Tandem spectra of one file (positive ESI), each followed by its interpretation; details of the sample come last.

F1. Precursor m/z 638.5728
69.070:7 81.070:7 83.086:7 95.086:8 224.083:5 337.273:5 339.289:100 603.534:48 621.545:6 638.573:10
Composition C39H76NO5+; not identified further. This scan alone may not settle the call. Collision energy 25.

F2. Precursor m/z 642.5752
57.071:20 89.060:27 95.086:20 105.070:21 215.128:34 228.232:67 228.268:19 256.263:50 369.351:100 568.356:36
By mass alone: 105.070 C8H9+, 95.086 C7H11+, 89.060 C4H9O2+, 57.071 C4H9+. Often a marker: 89.060 (polyethylene glycol unit); isomers are possible. Collision energy 25.

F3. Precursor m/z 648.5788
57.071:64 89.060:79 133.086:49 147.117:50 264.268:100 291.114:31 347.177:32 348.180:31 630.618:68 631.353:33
By mass alone: 89.060 C4H9O2+, 57.071 C4H9+. Often a marker: 89.060 (polyethylene glycol unit); isomers are possible. Collision energy 25.

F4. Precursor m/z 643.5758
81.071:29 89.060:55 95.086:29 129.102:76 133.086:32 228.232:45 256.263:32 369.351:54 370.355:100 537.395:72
By mass alone: 95.086 C7H11+, 89.060 C4H9O2+, 81.071 C6H9+. Often a marker: 89.060 (polyethylene glycol unit); isomers are possible. Collision energy 25.

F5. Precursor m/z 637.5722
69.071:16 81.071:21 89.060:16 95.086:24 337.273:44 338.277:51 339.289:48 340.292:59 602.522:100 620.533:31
By mass alone: 95.086 C7H11+, 89.060 C4H9O2+, 81.071 C6H9+, 69.071 C5H9+. Often a marker: 89.060 (polyethylene glycol unit); isomers are possible. Collision energy 25.

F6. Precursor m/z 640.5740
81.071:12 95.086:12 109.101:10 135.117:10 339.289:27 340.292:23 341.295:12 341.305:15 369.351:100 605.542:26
By mass alone: 109.101 C8H13+, 95.086 C7H11+, 81.071 C6H9+. Collision energy 25.

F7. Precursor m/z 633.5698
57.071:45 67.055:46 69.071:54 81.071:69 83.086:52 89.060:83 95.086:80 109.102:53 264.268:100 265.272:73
By mass alone: 109.102 C8H13+, 95.086 C7H11+, 89.060 C4H9O2+, 83.086 C6H11+, 81.071 C6H9+, 69.071 C5H9+, 67.055 C5H7+. Often a marker: 89.060 (polyethylene glycol unit); isomers are possible. Collision energy 25.

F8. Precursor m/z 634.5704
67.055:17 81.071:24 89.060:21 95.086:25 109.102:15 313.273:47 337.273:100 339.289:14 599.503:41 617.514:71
By mass alone: 109.102 C8H13+, 95.086 C7H11+, 89.060 C4H9O2+, 81.071 C6H9+, 67.055 C5H7+. Often a marker: 89.060 (polyethylene glycol unit); isomers are possible. Collision energy 25.

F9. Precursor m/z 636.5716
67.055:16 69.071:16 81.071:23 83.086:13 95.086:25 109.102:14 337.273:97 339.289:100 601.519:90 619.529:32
By mass alone: 109.102 C8H13+, 95.086 C7H11+, 83.086 C6H11+, 81.071 C6H9+, 69.071 C5H9+, 67.055 C5H7+. Collision energy 25.

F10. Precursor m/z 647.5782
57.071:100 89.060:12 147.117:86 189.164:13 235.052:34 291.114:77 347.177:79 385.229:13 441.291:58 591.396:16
By mass alone: 89.060 C4H9O2+, 57.071 C4H9+. Collision energy 25.

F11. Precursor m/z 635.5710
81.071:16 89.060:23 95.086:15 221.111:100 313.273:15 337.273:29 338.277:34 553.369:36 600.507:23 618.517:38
By mass alone: 95.086 C7H11+, 89.060 C4H9O2+, 81.071 C6H9+. Often a marker: 89.060 (polyethylene glycol unit); isomers are possible. Collision energy 25.

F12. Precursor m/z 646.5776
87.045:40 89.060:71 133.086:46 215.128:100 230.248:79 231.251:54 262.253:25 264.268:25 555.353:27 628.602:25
Best ion formula, uncertain: C41H76NO4+. The call may need more than this one scan. Collision energy 25.

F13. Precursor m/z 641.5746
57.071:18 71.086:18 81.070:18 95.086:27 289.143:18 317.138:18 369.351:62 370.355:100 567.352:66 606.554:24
By mass alone: 95.086 C7H11+, 81.070 C6H9+, 71.086 C5H11+, 57.071 C4H9+. Collision energy 25.

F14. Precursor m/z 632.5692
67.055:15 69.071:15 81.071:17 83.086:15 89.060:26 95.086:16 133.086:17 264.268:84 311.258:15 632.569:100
Best ion formula, uncertain: C41H75O4+. What was isolated is the M+1 isotope of that ion. Collision energy 25.

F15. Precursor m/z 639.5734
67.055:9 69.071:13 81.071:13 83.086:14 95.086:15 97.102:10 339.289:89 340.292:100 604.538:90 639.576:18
By mass alone: 97.102 C7H13+, 95.086 C7H11+, 83.086 C6H11+, 81.071 C6H9+, 69.071 C5H9+, 67.055 C5H7+. Collision energy 25.

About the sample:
Species: Mus musculus
Instrument: Thermo Q Exactive Plus Orbitrap
Sample: treatment: vehicle (PBS); material: liver; time: 12 weeks; sample source: Liver; chromatography: None (Direct infusion); condition: PBS
Study: Investigation of Hepatic Lipid Alterations Following and Nanoplastic-Ingestion
